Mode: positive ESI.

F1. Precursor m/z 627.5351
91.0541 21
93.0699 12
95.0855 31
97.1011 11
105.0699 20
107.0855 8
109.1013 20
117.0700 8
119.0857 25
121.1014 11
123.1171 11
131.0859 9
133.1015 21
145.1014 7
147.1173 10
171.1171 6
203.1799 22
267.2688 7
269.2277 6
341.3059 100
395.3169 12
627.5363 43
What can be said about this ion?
Best ion formula, uncertain: C41H71O4+. RT = 17.3 min.
Annotated peaks: 627.5363 precursor; 395.3169 C24H43O4+; 341.3059 C21H41O3+; 269.2277 C20H29+; 267.2688 C18H35O+; 203.1799 C15H23+; 171.1171 C13H15+; 147.1173 C11H15+; 145.1014 C11H13+; 133.1015 C10H13+; 131.0859 C10H11+; 123.1171 C9H15+; 121.1014 C9H13+; 119.0857 C9H11+; 117.0700 C9H9+; 109.1013 C8H13+; 107.0855 C8H11+; 105.0699 C8H9+; 97.1011 C7H13+; 95.0855 C7H11+; 93.0699 C7H9+; 91.0541 C7H7+

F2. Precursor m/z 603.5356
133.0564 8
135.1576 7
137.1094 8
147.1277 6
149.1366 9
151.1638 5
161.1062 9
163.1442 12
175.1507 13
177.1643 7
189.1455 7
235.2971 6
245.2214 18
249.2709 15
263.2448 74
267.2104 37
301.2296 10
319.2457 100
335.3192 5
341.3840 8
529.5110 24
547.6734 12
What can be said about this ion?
Best ion formula, uncertain: C39H71O4+. This scan alone may not settle the call. RT = 17.3 min

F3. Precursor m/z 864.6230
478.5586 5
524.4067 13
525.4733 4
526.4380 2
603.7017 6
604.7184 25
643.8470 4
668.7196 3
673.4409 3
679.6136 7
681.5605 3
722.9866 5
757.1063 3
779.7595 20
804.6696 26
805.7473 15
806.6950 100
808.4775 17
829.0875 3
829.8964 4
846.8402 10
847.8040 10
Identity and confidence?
Best ion formula, uncertain: C46H90NO11S+. This scan alone may not settle the call. Some main peaks are unassigned, so the spectrum may be mixed. RT = 17.4 min

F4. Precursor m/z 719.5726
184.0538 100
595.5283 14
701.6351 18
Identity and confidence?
Best ion formula, uncertain: C39H80N2O7P+. This scan alone may not settle the call. RT = 17.4 min

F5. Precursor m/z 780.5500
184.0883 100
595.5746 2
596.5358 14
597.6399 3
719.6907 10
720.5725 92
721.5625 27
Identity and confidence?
Probably PC 36:5, C44H78NO8P, as [M+H]+. Estimated probability 0.87. RT = 17.5 min

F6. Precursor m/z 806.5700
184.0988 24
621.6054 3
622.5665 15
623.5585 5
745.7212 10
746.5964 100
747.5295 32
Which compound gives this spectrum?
Best ion formula, uncertain: C46H81NO8P+. This scan alone may not settle the call. RT = 17.7 min

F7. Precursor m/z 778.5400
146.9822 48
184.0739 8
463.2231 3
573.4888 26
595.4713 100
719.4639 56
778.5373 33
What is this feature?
Best ion formula, uncertain: C42H78NNaO8P+. Class: Glycerophospholipids. Estimated probability 0.51. RT = 17.7 min.
Annotated peaks: 778.5373 precursor; 719.4639 C39H69NaO8P+ loss of C3H9N; 146.9822 C2H5NaO4P+

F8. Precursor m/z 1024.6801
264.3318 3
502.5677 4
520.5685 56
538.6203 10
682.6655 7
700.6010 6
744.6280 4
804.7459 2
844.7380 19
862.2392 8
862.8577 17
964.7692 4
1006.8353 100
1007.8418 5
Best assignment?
Best ion formula, uncertain: C52H98NO18+. This scan alone may not settle the call. Some main peaks are unassigned, so the spectrum may be mixed. RT = 17.7 min

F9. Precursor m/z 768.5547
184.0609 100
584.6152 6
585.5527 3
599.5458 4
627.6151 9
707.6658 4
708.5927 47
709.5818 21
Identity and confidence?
Best ion formula, uncertain: C43H79NO8P+. RT = 17.8 min.
Annotated peaks: 584.6152 C41H78N+; 184.0609 C8H10NO4+

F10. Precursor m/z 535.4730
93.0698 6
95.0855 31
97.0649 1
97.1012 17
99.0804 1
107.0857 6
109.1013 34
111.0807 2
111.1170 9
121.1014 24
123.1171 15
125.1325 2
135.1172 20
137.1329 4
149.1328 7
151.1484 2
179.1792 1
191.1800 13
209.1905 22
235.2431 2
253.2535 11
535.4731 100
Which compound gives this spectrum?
Best ion formula, uncertain: C34H63O4+. RT = 18.0 min.
Annotated peaks: 535.4731 precursor; 253.2535 C17H33O+; 235.2431 C17H31+; 209.1905 C14H25O+; 191.1800 C14H23+; 151.1484 C11H19+; 149.1328 C11H17+; 137.1329 C10H17+; 135.1172 C10H15+; 125.1325 C9H17+; 123.1171 C9H15+; 121.1014 C9H13+; 111.1170 C8H15+; 111.0807 C7H11O+; 109.1013 C8H13+; 107.0857 C8H11+; 97.1012 C7H13+; 97.0649 C6H9O+; 95.0855 C7H11+; 93.0698 C7H9+

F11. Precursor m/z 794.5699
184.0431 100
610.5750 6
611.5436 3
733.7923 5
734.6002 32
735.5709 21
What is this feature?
Best ion formula, uncertain: C45H81NO8P+. This scan alone may not settle the call. Estimated probability 0.77. RT = 18.1 min.
Annotated peaks: 735.5709 C44H80O6P+ loss of CHNO2; 610.5750 C38H76NO4+

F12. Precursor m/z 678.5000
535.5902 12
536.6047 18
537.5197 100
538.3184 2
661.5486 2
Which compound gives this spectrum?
Reads as inorganic or metal-containing ion. Estimated probability 0.80. RT = 18.1 min

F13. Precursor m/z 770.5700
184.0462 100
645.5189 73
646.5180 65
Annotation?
Best ion formula, uncertain: C43H81NO8P+. RT = 18.1 min

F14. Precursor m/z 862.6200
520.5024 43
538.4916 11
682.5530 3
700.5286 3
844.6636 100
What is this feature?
Best ion formula, uncertain: C46H88NO13+. This scan alone may not settle the call. Some main peaks are unassigned, so the spectrum may be mixed. RT = 18.3 min

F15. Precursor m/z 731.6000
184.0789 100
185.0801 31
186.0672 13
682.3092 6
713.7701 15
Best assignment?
Best ion formula, uncertain: C41H82N2O6P+. What was isolated is the M+2 isotope of that ion. RT = 18.5 min

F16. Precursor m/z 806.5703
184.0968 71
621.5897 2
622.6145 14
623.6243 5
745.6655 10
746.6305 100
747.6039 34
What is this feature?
Best ion formula, uncertain: C46H81NO8P+. This scan alone may not settle the call. RT = 18.5 min

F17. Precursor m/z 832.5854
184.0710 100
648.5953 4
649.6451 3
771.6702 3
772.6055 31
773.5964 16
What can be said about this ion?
Ion formula C48H83NO8P+; adduct and structure open. RT = 18.7 min

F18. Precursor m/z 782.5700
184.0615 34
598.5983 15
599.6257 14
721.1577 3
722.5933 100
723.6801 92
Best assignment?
Best ion formula, uncertain: C44H81NO8P+. RT = 19.0 min

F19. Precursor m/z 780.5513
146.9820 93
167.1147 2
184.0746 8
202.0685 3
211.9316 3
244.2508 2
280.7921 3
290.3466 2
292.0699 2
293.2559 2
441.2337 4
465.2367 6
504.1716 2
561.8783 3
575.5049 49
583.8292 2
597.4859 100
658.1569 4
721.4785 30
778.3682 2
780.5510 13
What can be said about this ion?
Ion C42H80NNaO8P+, likely [M+Na]+ of C42H80NO8P; structure open. Estimated probability 0.83. RT = 19.1 min.
Annotated peaks: 780.5510 precursor; 721.4785 C39H71NaO8P+ loss of C3H9N; 465.2367 C23H39NaO6P+; 146.9820 C2H5NaO4P+

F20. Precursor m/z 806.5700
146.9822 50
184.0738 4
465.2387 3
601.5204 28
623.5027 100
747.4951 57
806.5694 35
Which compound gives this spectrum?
Probably PC 36:3, C44H82NO8P, as [M+Na]+. Estimated probability 0.83. RT = 19.1 min.
Annotated peaks: 806.5694 precursor; 747.4951 C41H73NaO8P+ loss of C3H9N; 146.9822 C2H5NaO4P+

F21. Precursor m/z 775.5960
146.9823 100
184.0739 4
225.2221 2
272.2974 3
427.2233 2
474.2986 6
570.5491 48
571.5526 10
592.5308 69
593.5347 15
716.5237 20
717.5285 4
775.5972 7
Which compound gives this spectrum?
Best ion formula, uncertain: C42H84N2O8P+. This scan alone may not settle the call. Estimated probability 0.80. RT = 19.3 min.
Annotated peaks: 775.5972 precursor; 716.5237 C39H75NO8P+ loss of C3H9N; 592.5308 C37H70NO4+; 474.2986 C24H45NO6P+; 184.0739 C5H15NO4P+

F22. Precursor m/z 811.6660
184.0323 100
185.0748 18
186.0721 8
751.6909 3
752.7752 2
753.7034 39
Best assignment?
Tentatively the lipid SM 42:3;O2 (C47H91N2O6P, [M+H]+). This scan alone may not settle the call. Estimated probability 0.57. RT = 19.3 min

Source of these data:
Acquired on: LTQ Velos ETD
Preparation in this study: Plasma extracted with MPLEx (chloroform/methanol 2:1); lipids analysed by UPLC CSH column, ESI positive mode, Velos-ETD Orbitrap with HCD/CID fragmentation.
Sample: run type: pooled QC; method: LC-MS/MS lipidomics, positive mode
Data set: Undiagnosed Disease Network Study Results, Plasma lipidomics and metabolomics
